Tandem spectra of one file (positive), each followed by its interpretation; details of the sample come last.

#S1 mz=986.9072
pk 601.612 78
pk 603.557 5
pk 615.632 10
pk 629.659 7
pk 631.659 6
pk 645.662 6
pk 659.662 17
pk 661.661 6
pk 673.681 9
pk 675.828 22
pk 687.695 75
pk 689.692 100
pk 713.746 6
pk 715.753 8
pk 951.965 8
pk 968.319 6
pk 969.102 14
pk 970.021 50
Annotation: Tentative composition C63H120NO6+. RT 30.7 min.

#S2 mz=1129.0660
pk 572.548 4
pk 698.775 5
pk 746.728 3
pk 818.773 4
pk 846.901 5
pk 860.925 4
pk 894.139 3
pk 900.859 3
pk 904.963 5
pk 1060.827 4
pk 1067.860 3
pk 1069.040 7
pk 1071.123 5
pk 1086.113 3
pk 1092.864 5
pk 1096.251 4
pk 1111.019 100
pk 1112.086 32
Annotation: Tentative composition C73H140NO6+. The selected precursor is its M+2 isotope peak. RT 30.7 min.

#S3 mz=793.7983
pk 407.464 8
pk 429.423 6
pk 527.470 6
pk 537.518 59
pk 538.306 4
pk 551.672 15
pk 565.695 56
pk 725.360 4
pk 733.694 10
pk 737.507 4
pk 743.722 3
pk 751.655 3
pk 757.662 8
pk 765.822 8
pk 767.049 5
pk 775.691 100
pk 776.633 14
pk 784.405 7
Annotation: Tentative composition C52H105O4+. A better scan would help confirm this. RT 30.8 min.

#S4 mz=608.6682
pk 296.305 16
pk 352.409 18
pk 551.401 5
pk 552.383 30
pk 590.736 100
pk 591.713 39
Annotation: Reads as inorganic or metal-containing ion. Estimated probability 0.80. RT 30.8 min.

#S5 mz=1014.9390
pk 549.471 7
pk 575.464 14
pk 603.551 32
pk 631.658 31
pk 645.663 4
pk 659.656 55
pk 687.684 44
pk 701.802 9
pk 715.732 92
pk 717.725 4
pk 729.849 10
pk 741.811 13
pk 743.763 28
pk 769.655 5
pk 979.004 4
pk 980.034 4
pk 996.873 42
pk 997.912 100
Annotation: Tentative composition C65H124NO6+. Estimated probability 0.88. RT 31.1 min.
Peaks: m/z 997.912 C65H121O6+ loss of NH3 | m/z 743.763 C51H99O2+ | m/z 715.732 C49H95O2+ | m/z 603.551 C36H75O6+ | m/z 575.464 C36H63O5+

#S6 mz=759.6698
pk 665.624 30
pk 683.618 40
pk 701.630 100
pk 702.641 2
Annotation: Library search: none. Tentative formulas, best first: C44H92N2O5P+ (score 0.18, explains 94%). RT 31.2 min.

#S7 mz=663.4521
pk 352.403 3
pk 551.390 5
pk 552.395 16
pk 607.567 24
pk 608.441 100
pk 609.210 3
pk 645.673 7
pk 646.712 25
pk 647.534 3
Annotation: The ion is C42H64O4P+. A better scan would help confirm this. RT 31.3 min.

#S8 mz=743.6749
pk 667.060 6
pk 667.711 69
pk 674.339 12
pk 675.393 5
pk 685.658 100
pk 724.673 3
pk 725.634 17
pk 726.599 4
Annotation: Tentative composition C49H88N2NaO+. Estimated probability 0.50. RT 31.3 min.

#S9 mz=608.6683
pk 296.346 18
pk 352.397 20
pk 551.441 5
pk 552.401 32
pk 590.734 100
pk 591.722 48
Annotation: Reads as inorganic or metal-containing ion. A better scan would help confirm this. Estimated probability 0.78. RT 31.3 min.

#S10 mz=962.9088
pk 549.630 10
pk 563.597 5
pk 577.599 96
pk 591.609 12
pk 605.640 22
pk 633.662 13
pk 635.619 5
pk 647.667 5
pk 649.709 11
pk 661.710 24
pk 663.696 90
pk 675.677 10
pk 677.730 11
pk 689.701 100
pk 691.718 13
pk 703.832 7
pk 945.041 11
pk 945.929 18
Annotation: Tentative composition C61H120NO6+. A better scan would help confirm this. Estimated probability 0.79. RT 31.4 min.
Peaks: m/z 663.696 C45H91O2+ | m/z 647.667 C44H87O2+ | m/z 549.630 C39H81+

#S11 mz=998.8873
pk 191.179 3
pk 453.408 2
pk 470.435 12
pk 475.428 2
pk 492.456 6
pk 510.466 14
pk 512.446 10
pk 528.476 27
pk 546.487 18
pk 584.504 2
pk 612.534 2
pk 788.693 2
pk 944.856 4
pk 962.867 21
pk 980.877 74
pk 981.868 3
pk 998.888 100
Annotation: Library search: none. Formula: undetermined. Losses from the precursor: H2O to 980.877, 2 H2O to 962.867. RT 31.4 min.

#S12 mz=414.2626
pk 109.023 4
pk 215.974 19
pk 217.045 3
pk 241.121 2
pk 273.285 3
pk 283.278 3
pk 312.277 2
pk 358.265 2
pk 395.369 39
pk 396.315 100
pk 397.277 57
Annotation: The ion is C25H36NO4+. A better scan would help confirm this. Some main peaks are unassigned, so the spectrum may be mixed. RT 31.7 min.

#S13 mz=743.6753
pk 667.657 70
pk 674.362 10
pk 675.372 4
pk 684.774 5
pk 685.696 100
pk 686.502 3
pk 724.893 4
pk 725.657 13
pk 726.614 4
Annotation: Tentative composition C49H88N2NaO+. A better scan would help confirm this. RT 31.8 min.

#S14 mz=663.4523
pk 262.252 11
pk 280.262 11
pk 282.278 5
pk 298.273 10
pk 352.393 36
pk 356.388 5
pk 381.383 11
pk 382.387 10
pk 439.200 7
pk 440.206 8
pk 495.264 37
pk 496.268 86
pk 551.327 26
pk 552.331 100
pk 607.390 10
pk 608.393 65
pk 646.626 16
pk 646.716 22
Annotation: The ion is C42H64O4P+. Some main peaks are unassigned, so the spectrum may be mixed. RT 31.9 min.

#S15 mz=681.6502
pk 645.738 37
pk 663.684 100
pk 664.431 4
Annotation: Tentative composition C42H85N2O4+. A better scan would help confirm this. Some main peaks are unassigned, so the spectrum may be mixed. RT 32.1 min.

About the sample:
Source given for the study: soil microbial community
Acquired on: LTQ Orbitrap Velos Pro
Method: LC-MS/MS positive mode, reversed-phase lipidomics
Material: arid grassland soil
Treatment: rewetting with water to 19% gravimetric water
Time: 90 min after wet-up
Project: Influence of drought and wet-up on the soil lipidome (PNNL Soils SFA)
Tags: soil lipidomics, drought, wet-up
